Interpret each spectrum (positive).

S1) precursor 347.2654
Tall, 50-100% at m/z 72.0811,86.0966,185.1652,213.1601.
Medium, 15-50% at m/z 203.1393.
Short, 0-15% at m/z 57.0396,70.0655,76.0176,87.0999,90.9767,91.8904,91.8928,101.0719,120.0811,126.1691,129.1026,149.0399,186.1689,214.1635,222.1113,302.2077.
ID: Main product ions: 213.1601 C11H21N2O2+, 185.1652 C10H21N2O+, 86.0966 C5H12N+, 72.0811 C4H10N+. Tentative composition C16H35N4O4+. (p = 0.68). Eluted at 1.8 min.
Ranked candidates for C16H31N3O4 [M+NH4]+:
  Ile-Val-Val, CCC(C)C(N)C(=O)NC(C(=O)NC(C(=O)O)C(C)C)C(C)C: 0.08
  Val-Ile-Val, CCC(C)C(NC(=O)C(N)C(C)C)C(=O)NC(C(=O)O)C(C)C: 0.05
  not listed: 0.87

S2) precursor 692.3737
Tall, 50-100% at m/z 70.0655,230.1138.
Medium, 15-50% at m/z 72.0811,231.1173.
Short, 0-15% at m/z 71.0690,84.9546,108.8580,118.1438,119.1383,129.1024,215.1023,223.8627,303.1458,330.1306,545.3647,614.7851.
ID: Fragments with one fitting formula: 129.1024 C6H13N2O+, 72.0811 C4H10N+, 70.0655 C4H8N+. Possible markers: 70.0655 (proline immonium). Eluted at 2.0 min.

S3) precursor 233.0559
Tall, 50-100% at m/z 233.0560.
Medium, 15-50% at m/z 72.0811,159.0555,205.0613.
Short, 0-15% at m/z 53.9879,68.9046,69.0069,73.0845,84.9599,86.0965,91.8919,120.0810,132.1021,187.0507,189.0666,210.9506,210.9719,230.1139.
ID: Mass differences fit CO to 205.0613, CO2 to 189.0666, CH2O2 to 187.0507, C2H2O3 to 159.0555. Eluted at 2.0 min.

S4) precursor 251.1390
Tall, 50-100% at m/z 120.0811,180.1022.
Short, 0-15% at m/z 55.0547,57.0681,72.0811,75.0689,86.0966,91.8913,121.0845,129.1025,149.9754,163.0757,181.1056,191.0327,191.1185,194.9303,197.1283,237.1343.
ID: Assigned ions: 191.1185 C11H15N2O+, 180.1022 C10H14NO2+, 129.1025 C6H13N2O+, 120.0811 C8H10N+, 86.0966 C5H12N+, 72.0811 C4H10N+. Tentatively COC(=O)C(Cc1ccccc1)NC(=O)C(C)N or a related isomer (C13H18N2O3, [M+H]+). Class: Carboxylic acids and derivatives. (p = 0.60). Eluted at 2.4 min.
Ranked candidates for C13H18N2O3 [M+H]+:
  COC(=O)C(Cc1ccccc1)NC(=O)C(C)N: 0.60
  not listed: 0.40

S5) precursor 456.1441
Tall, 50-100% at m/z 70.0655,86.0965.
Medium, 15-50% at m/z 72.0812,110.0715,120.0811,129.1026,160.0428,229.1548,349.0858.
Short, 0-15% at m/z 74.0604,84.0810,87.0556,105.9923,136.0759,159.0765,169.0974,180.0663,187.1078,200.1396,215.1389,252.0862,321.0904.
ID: Tentative formulas, best first: C19H26N3O8S+ (score 0.71, explains 100%). If right, neutral C19H25N3O8S, [M+H]+. If C19H26N3O8S+: peaks explained: 160.0428 C6H10NO2S+, 86.0965 C5H12N+, 70.0655 C4H8N+. Eluted at 2.4 min.

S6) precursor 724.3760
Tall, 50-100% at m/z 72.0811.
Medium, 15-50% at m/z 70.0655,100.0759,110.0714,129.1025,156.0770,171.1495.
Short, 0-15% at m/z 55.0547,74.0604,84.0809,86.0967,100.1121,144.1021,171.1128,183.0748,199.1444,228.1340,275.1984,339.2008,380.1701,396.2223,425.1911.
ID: Fragments with one fitting formula: 171.1495 C9H19N2O+, 110.0714 C5H8N3+, 100.0759 C5H10NO+, 72.0811 C4H10N+, 70.0655 C4H8N+. Possible markers: 110.0714 (histidine immonium), 70.0655 (proline immonium). Eluted at 2.5 min.

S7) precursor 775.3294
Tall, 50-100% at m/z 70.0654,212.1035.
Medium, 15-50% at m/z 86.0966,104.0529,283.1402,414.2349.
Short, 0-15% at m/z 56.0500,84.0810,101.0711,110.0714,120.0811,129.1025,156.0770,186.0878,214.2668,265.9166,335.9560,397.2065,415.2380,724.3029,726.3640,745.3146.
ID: Fragments with one fitting formula: 129.1025 C6H13N2O+, 110.0714 C5H8N3+, 86.0966 C5H12N+, 70.0654 C4H8N+, 56.0500 C3H6N+. Possible markers: 86.0966 (leucine or isoleucine immonium), 70.0654 (proline immonium). Eluted at 2.7 min.

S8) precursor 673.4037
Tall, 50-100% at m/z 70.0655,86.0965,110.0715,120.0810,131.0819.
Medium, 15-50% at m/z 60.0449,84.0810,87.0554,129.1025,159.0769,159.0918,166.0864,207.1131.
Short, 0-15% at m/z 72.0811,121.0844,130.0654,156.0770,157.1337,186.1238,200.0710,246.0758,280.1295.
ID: Ion C33H53N8O7+, likely [M+H]+ of C33H52N8O7; structure open. Class: Polypeptides. This scan alone may not settle the call. (p = 0.92). Eluted at 2.8 min.

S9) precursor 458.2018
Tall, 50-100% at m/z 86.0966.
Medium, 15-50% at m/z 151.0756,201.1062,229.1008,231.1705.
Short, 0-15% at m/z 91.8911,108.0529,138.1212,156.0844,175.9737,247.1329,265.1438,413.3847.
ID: Tentative composition C21H32NO10+. This scan alone may not settle the call. (p = 0.74). Eluted at 3.2 min.

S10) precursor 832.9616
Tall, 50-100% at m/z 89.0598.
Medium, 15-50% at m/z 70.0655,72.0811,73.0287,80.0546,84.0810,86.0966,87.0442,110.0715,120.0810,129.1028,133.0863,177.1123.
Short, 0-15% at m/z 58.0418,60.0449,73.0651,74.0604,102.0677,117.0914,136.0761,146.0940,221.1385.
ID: Fragments with one fitting formula: 110.0715 C5H8N3+, 89.0598 C4H9O2+, 86.0966 C5H12N+, 73.0287 C3H5O2+, 70.0655 C4H8N+. Possible markers: 110.0715 (histidine immonium), 89.0598 (polyethylene glycol unit), 86.0966 (leucine or isoleucine immonium). Eluted at 4.1 min.

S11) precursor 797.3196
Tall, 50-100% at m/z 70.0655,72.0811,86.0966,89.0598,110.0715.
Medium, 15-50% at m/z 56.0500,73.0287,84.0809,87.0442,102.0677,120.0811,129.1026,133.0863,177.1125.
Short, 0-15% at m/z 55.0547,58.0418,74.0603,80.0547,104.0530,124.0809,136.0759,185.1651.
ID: Fragments with one fitting formula: 110.0715 C5H8N3+, 89.0598 C4H9O2+, 86.0966 C5H12N+, 72.0811 C4H10N+, 70.0655 C4H8N+. Possible markers: 110.0715 (histidine immonium), 89.0598 (polyethylene glycol unit), 86.0966 (leucine or isoleucine immonium). Eluted at 4.1 min.

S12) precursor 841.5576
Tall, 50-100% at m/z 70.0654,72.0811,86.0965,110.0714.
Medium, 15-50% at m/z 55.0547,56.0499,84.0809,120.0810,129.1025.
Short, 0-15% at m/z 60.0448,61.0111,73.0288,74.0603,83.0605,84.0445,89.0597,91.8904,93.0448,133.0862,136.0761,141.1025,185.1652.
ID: Fragments with one fitting formula: 120.0810 C8H10N+, 110.0714 C5H8N3+, 86.0965 C5H12N+, 72.0811 C4H10N+, 70.0654 C4H8N+. Possible markers: 120.0810 (phenylalanine immonium), 110.0714 (histidine immonium), 86.0965 (leucine or isoleucine immonium). Eluted at 4.3 min.

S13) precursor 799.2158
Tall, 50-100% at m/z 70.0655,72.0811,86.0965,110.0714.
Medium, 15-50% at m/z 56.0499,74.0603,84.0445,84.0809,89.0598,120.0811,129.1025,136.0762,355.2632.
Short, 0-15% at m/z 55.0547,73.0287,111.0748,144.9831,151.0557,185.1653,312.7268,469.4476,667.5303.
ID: Fragments with one fitting formula: 110.0714 C5H8N3+, 86.0965 C5H12N+, 84.0809 C5H10N+, 72.0811 C4H10N+, 70.0655 C4H8N+. Possible markers: 110.0714 (histidine immonium), 86.0965 (leucine or isoleucine immonium), 84.0809 (lysine or pipecolate immonium). Eluted at 4.3 min.

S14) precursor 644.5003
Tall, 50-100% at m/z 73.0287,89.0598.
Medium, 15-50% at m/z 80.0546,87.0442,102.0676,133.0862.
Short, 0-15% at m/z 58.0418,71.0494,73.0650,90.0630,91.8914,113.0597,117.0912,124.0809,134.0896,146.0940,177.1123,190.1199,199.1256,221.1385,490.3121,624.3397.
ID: Fragments with one fitting formula: 133.0862 C6H13O3+, 89.0598 C4H9O2+, 87.0442 C4H7O2+, 73.0650 C4H9O+, 73.0287 C3H5O2+. Possible markers: 133.0862 (polyethylene glycol unit), 89.0598 (polyethylene glycol unit). Eluted at 4.3 min.

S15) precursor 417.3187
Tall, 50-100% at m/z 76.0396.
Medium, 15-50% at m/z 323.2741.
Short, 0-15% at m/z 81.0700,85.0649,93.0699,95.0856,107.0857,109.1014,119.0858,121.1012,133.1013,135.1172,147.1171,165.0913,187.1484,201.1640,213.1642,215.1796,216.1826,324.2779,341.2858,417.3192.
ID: Fragments with one fitting formula: 121.1012 C9H13+, 107.0857 C8H11+, 85.0649 C5H9O+, 81.0700 C6H9+, 76.0396 C2H6NO2+. Eluted at 4.3 min.

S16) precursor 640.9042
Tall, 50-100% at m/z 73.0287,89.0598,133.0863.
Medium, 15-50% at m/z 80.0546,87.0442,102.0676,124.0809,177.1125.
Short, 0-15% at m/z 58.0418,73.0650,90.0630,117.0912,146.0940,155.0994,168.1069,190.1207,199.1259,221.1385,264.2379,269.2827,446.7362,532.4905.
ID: Fragments with one fitting formula: 133.0863 C6H13O3+, 89.0598 C4H9O2+, 87.0442 C4H7O2+, 73.0650 C4H9O+, 73.0287 C3H5O2+. Possible markers: 133.0863 (polyethylene glycol unit), 89.0598 (polyethylene glycol unit). Eluted at 4.4 min.

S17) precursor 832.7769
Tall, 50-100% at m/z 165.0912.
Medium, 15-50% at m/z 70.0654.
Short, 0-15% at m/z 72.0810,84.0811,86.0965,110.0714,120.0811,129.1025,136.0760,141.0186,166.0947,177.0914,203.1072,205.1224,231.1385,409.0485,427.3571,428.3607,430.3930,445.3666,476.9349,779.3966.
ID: Fragments with one fitting formula: 165.0912 C10H13O2+, 110.0714 C5H8N3+, 86.0965 C5H12N+, 72.0810 C4H10N+, 70.0654 C4H8N+. Possible markers: 70.0654 (proline immonium). Eluted at 4.6 min.

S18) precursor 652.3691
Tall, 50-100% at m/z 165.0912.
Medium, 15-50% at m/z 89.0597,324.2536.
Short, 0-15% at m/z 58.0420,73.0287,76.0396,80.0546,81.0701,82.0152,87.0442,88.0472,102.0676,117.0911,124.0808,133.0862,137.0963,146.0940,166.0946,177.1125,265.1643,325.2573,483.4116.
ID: Main product ions: 324.2536 C19H34NO3+, 165.0912 C10H13O2+, 89.0597 C4H9O2+, 73.0287 C3H5O2+. Tentative composition C34H54NO11+. (p = 0.54). Eluted at 4.8 min.

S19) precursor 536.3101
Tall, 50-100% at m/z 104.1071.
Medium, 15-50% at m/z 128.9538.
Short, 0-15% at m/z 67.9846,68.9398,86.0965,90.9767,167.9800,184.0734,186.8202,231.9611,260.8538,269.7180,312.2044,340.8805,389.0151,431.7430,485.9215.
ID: Fragments with one fitting formula: 104.1071 C5H14NO+, 86.0965 C5H12N+. Possible markers: 104.1071 (choline). Eluted at 6.1 min.

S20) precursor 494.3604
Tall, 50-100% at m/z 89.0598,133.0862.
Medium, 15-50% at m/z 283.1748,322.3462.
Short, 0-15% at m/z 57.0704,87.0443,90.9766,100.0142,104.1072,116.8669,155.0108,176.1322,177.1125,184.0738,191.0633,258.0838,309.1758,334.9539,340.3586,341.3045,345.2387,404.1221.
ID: Likely the lipid LPE O-20:1 (C25H52NO6P, [M+H]+). This scan alone may not settle the call. (p = 0.85). Eluted at 6.5 min.

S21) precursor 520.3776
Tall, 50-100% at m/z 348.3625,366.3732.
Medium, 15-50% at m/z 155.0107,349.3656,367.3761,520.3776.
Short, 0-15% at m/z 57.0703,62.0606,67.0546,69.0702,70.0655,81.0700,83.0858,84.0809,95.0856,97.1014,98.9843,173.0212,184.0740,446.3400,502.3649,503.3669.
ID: Main product ions: 366.3732 C24H48NO+, 348.3625 C24H46N+, 155.0107 C3H8O5P+. Likely the lipid LPE O-22:2 (C27H54NO6P, [M+H]+). (p = 0.88). Eluted at 6.6 min.

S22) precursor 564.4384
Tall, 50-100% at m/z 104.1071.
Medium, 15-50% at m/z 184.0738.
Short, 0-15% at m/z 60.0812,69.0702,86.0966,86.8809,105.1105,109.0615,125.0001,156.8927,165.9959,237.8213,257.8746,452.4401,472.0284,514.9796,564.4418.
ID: Fragment formulas: 184.0738 C5H15NO4P+, 104.1071 C5H14NO+, 86.0966 C5H12N+. Ion C30H63NO6P+, likely [M+H]+ of C30H62NO6P; structure open. Class: Glycerophospholipids. (p = 0.94). Eluted at 6.7 min.

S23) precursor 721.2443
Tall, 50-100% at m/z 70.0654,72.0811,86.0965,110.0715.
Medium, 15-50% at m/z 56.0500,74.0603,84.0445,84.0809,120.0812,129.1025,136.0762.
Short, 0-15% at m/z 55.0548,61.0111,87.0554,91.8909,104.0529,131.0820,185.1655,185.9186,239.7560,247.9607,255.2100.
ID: Fragments with one fitting formula: 120.0812 C8H10N+, 110.0715 C5H8N3+, 86.0965 C5H12N+, 72.0811 C4H10N+, 70.0654 C4H8N+. Possible markers: 120.0812 (phenylalanine immonium), 110.0715 (histidine immonium), 86.0965 (leucine or isoleucine immonium). Eluted at 8.5 min.

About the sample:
Sample origin: Homo sapiens
Acquired on: Q Exactive
Study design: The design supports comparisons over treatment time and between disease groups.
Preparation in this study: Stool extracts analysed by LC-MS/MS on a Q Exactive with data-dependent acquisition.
Sample: material: feces; time: week 2; clinical group: ulcerative colitis
Title: Untargeted Metabolomics Samples UCSD
Keywords: untargeted metabolomics, LCMS
